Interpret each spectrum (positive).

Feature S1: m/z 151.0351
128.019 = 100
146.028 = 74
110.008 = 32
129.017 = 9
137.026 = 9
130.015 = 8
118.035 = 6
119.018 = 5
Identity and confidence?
Likely magnesium adduct ion: MgC5H7N2O2+. Estimated probability 0.56. Retention 0.3 min.

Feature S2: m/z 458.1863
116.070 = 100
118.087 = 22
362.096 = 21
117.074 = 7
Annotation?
Ion C17H32NO13+, likely [M+H]+ of C17H31NO13; structure open. Estimated probability 0.70. Retention 0.3 min.
Annotated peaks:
- 118.087 = C5H12NO2+
- 116.070 = C5H10NO2+

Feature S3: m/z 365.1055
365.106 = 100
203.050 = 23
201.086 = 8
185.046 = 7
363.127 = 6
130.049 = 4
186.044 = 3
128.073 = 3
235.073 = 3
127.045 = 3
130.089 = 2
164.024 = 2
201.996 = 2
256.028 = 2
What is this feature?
The ion is C12H22NaO11+. A better scan would help confirm this. Retention 0.3 min.

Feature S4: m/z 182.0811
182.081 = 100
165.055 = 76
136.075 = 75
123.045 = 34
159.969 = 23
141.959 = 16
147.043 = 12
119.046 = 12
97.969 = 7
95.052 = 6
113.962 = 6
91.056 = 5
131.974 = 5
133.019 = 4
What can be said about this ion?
Neutral losses: NH3 to 165.055, H2O + NH3 to 147.043, CH2O2 to 136.075. Formula candidates: C9H12NO3+ (score 0.88, explains 46%). The first would be C9H11NO3 as [M+H]+. If C9H12NO3+: main product ions: 165.055 C9H9O3+, 147.043 C9H7O2+, 136.075 C8H10NO+, 123.045 C7H7O2+. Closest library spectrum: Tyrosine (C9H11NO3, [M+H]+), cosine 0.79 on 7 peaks; too weak to name it. Retention 0.4 min.

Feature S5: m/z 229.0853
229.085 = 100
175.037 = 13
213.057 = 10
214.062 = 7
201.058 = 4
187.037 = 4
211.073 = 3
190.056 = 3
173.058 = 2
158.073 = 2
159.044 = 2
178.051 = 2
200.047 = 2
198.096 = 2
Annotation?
The ion is C14H13O3+. Retention 0.4 min.

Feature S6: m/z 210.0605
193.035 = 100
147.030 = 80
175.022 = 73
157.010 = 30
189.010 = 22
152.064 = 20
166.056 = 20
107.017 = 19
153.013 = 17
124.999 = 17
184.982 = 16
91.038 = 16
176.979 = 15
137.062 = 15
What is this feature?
The ion is C6H12NO7+. Retention 0.4 min.

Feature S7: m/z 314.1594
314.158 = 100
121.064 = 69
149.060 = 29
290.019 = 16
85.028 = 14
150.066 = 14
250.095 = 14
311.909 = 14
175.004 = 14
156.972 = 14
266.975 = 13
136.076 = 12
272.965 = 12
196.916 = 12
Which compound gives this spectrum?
The ion is C15H24NO6+. A better scan would help confirm this. Retention 0.4 min.

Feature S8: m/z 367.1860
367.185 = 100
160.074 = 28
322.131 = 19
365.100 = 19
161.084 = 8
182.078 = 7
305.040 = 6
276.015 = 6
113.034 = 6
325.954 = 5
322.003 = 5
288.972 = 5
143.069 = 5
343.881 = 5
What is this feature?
The ion is C18H27N2O6+. A better scan would help confirm this. Retention 0.4 min.

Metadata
Sample origin: Citrus sinensis
Acquired on: maXis 4G
Preparation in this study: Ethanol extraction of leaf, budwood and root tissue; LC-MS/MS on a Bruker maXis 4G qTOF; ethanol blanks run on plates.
Sample metadata: extract: ethanol; strain: Hamlin scion; material: Roots
Data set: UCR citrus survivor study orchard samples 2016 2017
